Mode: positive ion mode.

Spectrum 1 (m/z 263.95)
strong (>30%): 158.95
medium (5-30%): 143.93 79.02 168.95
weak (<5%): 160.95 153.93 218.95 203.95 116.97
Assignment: Reads as inorganic or metal-containing ion. RT 1.9 min.

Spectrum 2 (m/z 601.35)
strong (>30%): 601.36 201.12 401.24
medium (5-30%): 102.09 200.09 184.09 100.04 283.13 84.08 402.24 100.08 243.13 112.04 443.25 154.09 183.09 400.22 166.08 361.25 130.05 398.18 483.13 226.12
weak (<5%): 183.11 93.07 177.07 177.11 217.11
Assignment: Likely deferrioxamine E, O=C1CCC(O)=NCCCCCN(O)C(=O)CCC(O)=NCCCCCN(O)C(=O)CCC(O)=NCCCCCN1O (C27H48N6O9, [M+H]+). RT 2.3 min.
Chance of each structure: deferrioxamine E, O=C1CCC(O)=NCCCCCN(O)C(=O)CCC(O)=NCCCCCN(O)C(=O)CCC(O)=NCCCCCN1O as [M+H]+ (78%) | Desferrioxamine G1, NCCCCCN(O)C(=O)CCC(O)=NCCCCCN(O)C(=O)CCC(O)=NCCCCCN(O)C(=O)CCC(=O)O as [M+H-H2O]+ (4%) | other (18%)

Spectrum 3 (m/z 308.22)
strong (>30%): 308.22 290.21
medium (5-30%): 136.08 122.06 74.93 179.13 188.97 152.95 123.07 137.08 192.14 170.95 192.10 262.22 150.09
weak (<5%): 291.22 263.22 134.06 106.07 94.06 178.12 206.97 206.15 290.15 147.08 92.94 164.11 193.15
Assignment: Tentative composition C18H30NO3+. RT 2.7 min.
Chance of each structure for C18H29NO3 [M+H]+: 1-hydroxy-12-(5-hydroxy-6-methylpyridin-2-yl)dodecan-6-one, Cc1nc(CCCCCCC(=O)CCCCCO)ccc1O (21%) | O=C(O)CC1(CN2CC3(CCCCC3)CC2=O)CCCCC1 (4%) | other (75%)

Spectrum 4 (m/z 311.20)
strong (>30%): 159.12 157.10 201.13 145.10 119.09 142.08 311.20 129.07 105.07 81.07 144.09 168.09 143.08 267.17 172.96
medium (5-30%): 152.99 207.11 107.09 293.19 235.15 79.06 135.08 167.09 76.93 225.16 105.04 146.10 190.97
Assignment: Tentative composition C21H27O2+. RT 2.9 min.
Chance of each structure for C21H30O4 [M+H-2H2O]+: CC(=O)C1=CCC2C3CC=C4CC(O)CC(O)C4(C)C3C(O)CC12C (14%) | other (86%)

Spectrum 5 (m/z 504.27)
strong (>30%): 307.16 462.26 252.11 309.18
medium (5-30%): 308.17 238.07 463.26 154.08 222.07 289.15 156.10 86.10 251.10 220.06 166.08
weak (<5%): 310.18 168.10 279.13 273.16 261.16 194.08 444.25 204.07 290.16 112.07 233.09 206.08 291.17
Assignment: Tentative composition C26H38N3O7+. RT 3.2 min.

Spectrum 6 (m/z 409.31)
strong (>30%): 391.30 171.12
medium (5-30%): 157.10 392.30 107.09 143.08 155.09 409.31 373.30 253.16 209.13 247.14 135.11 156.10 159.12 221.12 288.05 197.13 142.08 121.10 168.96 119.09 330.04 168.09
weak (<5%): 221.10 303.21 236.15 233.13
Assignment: Tentative composition C28H41O2+. RT 3.2 min.
Chance of each structure for C28H40O2 [M+H]+: CC(C=CC(C)C(C)C)=C1C(O)CC2c3cc4c(c(C)c3CCC12C)CCC(O)C4 (20%) | other (80%)

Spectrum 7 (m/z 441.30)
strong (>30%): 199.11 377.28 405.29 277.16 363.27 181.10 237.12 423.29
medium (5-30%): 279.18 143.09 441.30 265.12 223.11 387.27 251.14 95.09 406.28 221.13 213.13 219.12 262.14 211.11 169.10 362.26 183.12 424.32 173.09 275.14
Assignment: Tentative composition C28H41O4+. RT 3.3 min.
Chance of each structure for C28H42O5 [M+H-H2O]+: CC(C)C(C)C(O)C1CC23CC(=O)C4(O)C(=C2CCC3C1C)C=CC1(O)CC(O)CCC14C (30%) | other (70%)

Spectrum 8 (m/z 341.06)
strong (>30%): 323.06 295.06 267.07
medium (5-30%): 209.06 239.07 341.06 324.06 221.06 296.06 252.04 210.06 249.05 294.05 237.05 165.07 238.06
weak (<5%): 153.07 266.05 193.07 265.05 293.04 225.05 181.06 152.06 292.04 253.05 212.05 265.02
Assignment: Ion C18H13O7+, likely [M+H]+ of C18H12O7; structure open. RT 3.4 min.
Chance of each structure for C18H12O7 [M+H]+: Austocystin I, COc1c2c(cc3oc4cccc(O)c4c(=O)c13)OC1OC=CC21O (7%) | O=C1C=C(O)Cc2c1c(O)c1c(O)c3c(cc1c2O)OC1OC=CC31 (5%) | COc1c2c(cc3c(=O)c4cccc(O)c4oc13)OC1OC=CC21O (4%) | other (84%)

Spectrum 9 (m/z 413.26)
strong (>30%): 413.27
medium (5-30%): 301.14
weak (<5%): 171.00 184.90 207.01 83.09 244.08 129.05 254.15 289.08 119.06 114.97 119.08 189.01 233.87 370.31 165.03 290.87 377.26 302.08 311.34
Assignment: [M+Na]+ of C24H38O4; a weak lead is Diisooctyl phthalate, CC(C)CCCCCOC(=O)c1ccccc1C(=O)OCCCCCC(C)C or something close to it. RT 5.2 min.
Chance of each structure for C24H38O4 [M+Na]+: Dioctyl Phthalate, CCCCCCCCOC(=O)c1ccccc1C(=O)OCCCCCCCC (9%) | Diisooctyl phthalate, CC(C)CCCCCOC(=O)c1ccccc1C(=O)OCCCCCC(C)C (4%) | other (87%)

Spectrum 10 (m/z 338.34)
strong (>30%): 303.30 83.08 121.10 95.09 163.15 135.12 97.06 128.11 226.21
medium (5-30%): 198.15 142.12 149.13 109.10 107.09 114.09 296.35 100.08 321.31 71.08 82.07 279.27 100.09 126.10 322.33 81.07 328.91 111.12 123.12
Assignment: Ion C22H44NO+, likely [M+H]+ of C22H43NO; structure open. RT 5.3 min.

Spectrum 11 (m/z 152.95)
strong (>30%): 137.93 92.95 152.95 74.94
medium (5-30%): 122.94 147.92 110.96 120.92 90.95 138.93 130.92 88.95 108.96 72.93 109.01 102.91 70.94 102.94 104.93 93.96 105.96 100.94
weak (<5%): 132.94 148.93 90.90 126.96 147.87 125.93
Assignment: Reads as inorganic or metal-containing ion. RT 7.9 min.

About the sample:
MS platform: Maxis II HD Bruker q-TOF
Preparation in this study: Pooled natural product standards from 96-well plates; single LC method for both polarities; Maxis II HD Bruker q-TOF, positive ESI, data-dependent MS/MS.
Run details: run type: standard
Data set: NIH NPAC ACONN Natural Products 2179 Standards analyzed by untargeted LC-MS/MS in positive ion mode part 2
